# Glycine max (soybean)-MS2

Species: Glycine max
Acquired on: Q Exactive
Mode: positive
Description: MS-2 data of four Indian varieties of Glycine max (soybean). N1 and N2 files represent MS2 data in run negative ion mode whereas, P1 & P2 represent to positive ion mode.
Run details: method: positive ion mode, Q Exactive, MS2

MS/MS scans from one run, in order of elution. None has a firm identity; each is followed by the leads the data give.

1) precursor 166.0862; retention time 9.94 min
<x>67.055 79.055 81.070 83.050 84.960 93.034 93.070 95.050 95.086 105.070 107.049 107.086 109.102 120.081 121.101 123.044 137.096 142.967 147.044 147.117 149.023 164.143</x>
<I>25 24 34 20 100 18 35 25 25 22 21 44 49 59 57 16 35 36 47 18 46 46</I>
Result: The ion is C9H12NO2+.
Peaks:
  123.044 C7H7O2+ loss of C2H5N
  120.081 C8H10N+ loss of CH2O2
  107.086 C8H11+ loss of CHNO2
  107.049 C7H7O+ loss of C2H5NO
  105.070 C8H9+ loss of CH3NO2
  95.086 C7H11+ loss of C2HNO2
  95.050 C6H7O+ loss of C3H5NO
  93.070 C7H9+ loss of C2H3NO2
  93.034 C6H5O+ loss of C3H7NO
  83.050 C5H7O+ loss of C4H5NO
  81.070 C6H9+ loss of C3H3NO2
  79.055 C6H7+ loss of C3H5NO2
  67.055 C5H7+ loss of C4H5NO2

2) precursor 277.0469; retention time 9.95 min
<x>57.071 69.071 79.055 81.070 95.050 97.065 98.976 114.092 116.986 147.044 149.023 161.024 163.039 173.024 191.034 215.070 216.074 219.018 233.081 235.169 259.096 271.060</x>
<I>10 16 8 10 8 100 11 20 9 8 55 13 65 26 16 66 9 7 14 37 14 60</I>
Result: Ion formula probably C12H14KO5+.
Peaks:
  191.034 C10H7O4+ loss of C2H7KO
  163.039 C9H7O3+
  161.024 C9H5O3+
  149.023 C8H5O3+
  147.044 C9H7O2+
  97.065 C6H9O+
  95.050 C6H7O+
  81.070 C6H9+
  79.055 C6H7+
  69.071 C5H9+
  57.071 C4H9+

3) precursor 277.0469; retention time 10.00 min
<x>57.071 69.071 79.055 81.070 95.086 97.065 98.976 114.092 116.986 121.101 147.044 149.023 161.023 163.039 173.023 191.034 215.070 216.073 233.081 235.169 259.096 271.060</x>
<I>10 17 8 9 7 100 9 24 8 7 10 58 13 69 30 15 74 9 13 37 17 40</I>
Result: Ion formula probably C12H14KO5+.
Peaks:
  191.034 C10H7O4+ loss of C2H7KO
  163.039 C9H7O3+
  161.023 C9H5O3+
  149.023 C8H5O3+
  147.044 C9H7O2+
  121.101 C9H13+
  97.065 C6H9O+
  95.086 C7H11+
  81.070 C6H9+
  79.055 C6H7+
  69.071 C5H9+
  57.071 C4H9+

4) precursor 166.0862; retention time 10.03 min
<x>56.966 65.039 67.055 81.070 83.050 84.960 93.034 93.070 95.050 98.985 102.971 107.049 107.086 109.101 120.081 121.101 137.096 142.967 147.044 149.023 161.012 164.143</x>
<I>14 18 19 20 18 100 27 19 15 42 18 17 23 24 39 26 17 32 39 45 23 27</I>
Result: Ion formula probably C9H12NO2+. Much of the strong signal is not assigned to this ion.

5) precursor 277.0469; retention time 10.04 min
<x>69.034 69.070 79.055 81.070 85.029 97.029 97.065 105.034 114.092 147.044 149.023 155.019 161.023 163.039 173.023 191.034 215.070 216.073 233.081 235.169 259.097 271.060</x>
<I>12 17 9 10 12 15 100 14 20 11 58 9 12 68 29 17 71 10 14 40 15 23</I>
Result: Ion formula probably C12H14KO5+.
Peaks:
  191.034 C10H7O4+ loss of C2H7KO
  163.039 C9H7O3+
  161.023 C9H5O3+
  149.023 C8H5O3+
  147.044 C9H7O2+
  105.034 C7H5O+
  97.065 C6H9O+
  97.029 C5H5O2+
  85.029 C4H5O2+
  81.070 C6H9+
  79.055 C6H7+
  69.070 C5H9+
  69.034 C4H5O+

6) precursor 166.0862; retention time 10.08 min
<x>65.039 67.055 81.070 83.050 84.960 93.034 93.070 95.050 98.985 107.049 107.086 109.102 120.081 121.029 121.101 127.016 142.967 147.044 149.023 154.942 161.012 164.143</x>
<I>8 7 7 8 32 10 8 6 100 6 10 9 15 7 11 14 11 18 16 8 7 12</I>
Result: Ion C9H12NO2+, likely [M+H]+ of C9H11NO2; structure open. Much of the strong signal is not assigned to this ion.

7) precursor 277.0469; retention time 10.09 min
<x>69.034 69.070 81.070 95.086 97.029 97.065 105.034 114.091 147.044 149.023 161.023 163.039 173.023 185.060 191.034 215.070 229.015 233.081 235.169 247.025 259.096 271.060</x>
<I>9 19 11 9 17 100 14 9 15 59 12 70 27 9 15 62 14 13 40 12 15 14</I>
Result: Ion formula probably C12H14KO5+.
Peaks:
  191.034 C10H7O4+ loss of C2H7KO
  185.060 C12H9O2+ loss of H5KO3
  163.039 C9H7O3+
  161.023 C9H5O3+
  149.023 C8H5O3+
  147.044 C9H7O2+
  105.034 C7H5O+
  97.065 C6H9O+
  97.029 C5H5O2+
  95.086 C7H11+
  81.070 C6H9+
  69.070 C5H9+
  69.034 C4H5O+

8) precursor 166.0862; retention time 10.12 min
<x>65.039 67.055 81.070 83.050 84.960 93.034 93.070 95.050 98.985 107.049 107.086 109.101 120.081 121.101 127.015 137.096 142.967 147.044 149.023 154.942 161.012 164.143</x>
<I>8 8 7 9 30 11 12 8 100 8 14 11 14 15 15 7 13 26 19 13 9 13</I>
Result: Ion C9H12NO2+, likely [M+H]+ of C9H11NO2; structure open. Much of the strong signal is not assigned to this ion.

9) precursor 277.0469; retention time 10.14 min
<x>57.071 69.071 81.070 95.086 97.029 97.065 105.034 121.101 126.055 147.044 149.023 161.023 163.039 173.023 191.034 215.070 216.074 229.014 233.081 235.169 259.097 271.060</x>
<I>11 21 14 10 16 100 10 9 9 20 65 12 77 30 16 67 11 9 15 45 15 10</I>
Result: Ion formula probably C12H14KO5+.
Peaks:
  191.034 C10H7O4+ loss of C2H7KO
  163.039 C9H7O3+
  161.023 C9H5O3+
  149.023 C8H5O3+
  147.044 C9H7O2+
  121.101 C9H13+
  105.034 C7H5O+
  97.065 C6H9O+
  97.029 C5H5O2+
  95.086 C7H11+
  81.070 C6H9+
  69.071 C5H9+
  57.071 C4H9+

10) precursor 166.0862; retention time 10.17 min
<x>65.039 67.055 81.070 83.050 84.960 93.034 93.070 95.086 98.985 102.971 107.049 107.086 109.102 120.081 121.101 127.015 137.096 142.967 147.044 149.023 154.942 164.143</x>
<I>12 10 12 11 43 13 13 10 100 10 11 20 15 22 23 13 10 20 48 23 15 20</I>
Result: Ion C9H12NO2+, likely [M+H]+ of C9H11NO2; structure open. Much of the strong signal is not assigned to this ion.

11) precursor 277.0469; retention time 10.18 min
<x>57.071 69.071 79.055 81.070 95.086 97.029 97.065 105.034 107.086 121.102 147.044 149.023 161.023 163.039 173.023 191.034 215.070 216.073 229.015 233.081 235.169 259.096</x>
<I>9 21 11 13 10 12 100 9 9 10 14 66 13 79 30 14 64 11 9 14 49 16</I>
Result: Ion formula probably C12H14KO5+.
Peaks:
  191.034 C10H7O4+ loss of C2H7KO
  163.039 C9H7O3+
  161.023 C9H5O3+
  149.023 C8H5O3+
  147.044 C9H7O2+
  121.102 C9H13+
  107.086 C8H11+
  105.034 C7H5O+
  97.065 C6H9O+
  97.029 C5H5O2+
  95.086 C7H11+
  81.070 C6H9+
  79.055 C6H7+
  69.071 C5H9+
  57.071 C4H9+

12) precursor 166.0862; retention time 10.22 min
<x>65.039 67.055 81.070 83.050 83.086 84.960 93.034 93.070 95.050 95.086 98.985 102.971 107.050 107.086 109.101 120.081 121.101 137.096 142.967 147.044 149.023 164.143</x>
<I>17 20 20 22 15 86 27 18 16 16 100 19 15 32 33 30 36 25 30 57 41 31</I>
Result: Ion C9H12NO2+, likely [M+H]+ of C9H11NO2; structure open. Much of the strong signal is not assigned to this ion.

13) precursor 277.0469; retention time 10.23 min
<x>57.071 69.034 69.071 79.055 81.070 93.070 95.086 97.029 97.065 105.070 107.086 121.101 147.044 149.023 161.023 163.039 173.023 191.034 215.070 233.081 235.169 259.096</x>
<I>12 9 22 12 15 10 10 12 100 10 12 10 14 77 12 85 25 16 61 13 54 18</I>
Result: Ion formula probably C12H14KO5+.
Peaks:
  191.034 C10H7O4+ loss of C2H7KO
  163.039 C9H7O3+
  161.023 C9H5O3+
  149.023 C8H5O3+
  147.044 C9H7O2+
  121.101 C9H13+
  107.086 C8H11+
  105.070 C8H9+
  97.065 C6H9O+
  97.029 C5H5O2+
  95.086 C7H11+
  93.070 C7H9+
  81.070 C6H9+
  79.055 C6H7+
  69.071 C5H9+
  69.034 C4H5O+
  57.071 C4H9+

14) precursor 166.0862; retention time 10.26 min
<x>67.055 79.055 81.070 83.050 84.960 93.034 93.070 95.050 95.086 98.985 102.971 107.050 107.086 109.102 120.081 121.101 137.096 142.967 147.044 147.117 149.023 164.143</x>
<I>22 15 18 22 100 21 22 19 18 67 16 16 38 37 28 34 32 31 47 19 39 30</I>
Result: Ion formula probably C9H12NO2+. Much of the strong signal is not assigned to this ion.

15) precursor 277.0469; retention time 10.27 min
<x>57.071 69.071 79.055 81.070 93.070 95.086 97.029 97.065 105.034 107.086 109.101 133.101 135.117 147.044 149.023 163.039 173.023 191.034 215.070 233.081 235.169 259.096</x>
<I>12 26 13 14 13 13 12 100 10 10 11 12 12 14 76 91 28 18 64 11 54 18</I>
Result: Ion C12H14KO5+, likely [M+K]+ of C12H14O5; structure open.
Peaks:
  191.034 C10H7O4+ loss of C2H7KO
  163.039 C9H7O3+
  149.023 C8H5O3+
  147.044 C9H7O2+
  133.101 C10H13+
  109.101 C8H13+
  107.086 C8H11+
  105.034 C7H5O+
  97.065 C6H9O+
  97.029 C5H5O2+
  95.086 C7H11+
  93.070 C7H9+
  81.070 C6H9+
  79.055 C6H7+
  69.071 C5H9+
  57.071 C4H9+

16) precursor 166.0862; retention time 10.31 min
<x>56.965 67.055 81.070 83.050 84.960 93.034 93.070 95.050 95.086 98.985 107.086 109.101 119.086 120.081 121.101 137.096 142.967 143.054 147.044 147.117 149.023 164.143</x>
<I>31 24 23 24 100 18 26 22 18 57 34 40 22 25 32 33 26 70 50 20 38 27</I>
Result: Ion formula probably C9H12NO2+. Much of the strong signal is not assigned to this ion.

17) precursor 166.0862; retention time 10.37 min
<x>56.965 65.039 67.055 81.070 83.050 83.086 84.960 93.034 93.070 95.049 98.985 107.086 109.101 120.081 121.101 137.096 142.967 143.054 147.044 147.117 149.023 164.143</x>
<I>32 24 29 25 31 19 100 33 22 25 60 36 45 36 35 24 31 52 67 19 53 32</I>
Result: Ion formula probably C9H12NO2+.

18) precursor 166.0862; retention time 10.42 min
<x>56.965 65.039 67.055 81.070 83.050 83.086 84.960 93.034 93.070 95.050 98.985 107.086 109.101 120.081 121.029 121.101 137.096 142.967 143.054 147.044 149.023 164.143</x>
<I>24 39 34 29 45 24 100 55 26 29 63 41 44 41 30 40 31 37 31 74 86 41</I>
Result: Ion C9H12NO2+, likely [M+H]+ of C9H11NO2; structure open.

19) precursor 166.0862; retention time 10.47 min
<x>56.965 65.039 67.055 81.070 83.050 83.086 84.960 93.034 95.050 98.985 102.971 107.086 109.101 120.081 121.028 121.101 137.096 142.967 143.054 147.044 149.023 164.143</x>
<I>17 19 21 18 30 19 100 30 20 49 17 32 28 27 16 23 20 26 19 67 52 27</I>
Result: Ion C9H12NO2+, likely [M+H]+ of C9H11NO2; structure open.

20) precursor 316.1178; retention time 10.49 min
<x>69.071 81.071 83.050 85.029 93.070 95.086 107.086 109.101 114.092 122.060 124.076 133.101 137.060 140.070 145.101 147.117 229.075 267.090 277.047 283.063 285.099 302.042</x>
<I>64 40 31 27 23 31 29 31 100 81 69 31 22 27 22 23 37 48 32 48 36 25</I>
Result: Ion formula probably C17H18NO5+.
Peaks:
  285.099 C16H15NO4+•
  267.090 C16H13NO3+•
  147.117 C11H15+
  145.101 C11H13+
  140.070 C7H10NO2+
  137.060 C8H9O2+
  133.101 C10H13+
  124.076 C7H10NO+
  122.060 C7H8NO+
  114.092 C6H12NO+
  109.101 C8H13+
  107.086 C8H11+
  95.086 C7H11+
  93.070 C7H9+
  85.029 C4H5O2+
  83.050 C5H7O+
  81.071 C6H9+
  69.071 C5H9+

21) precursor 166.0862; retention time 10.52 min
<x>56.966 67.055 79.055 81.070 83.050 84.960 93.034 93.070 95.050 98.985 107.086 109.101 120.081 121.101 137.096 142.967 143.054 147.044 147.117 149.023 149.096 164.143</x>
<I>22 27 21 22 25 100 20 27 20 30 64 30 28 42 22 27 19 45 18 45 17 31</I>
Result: Ion formula probably C9H12NO2+.

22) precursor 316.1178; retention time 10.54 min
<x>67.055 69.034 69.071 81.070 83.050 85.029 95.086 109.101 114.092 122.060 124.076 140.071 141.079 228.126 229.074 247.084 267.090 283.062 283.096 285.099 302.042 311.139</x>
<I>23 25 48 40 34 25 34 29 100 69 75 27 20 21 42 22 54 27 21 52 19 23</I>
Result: Ion formula probably C17H18NO5+.
Peaks:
  285.099 C16H15NO4+•
  247.084 C13H13NO4+•
  229.074 C13H11NO3+•
  140.071 C7H10NO2+
  124.076 C7H10NO+
  122.060 C7H8NO+
  114.092 C6H12NO+
  109.101 C8H13+
  95.086 C7H11+
  85.029 C4H5O2+
  83.050 C5H7O+
  81.070 C6H9+
  69.071 C5H9+
  69.034 C4H5O+
  67.055 C5H7+
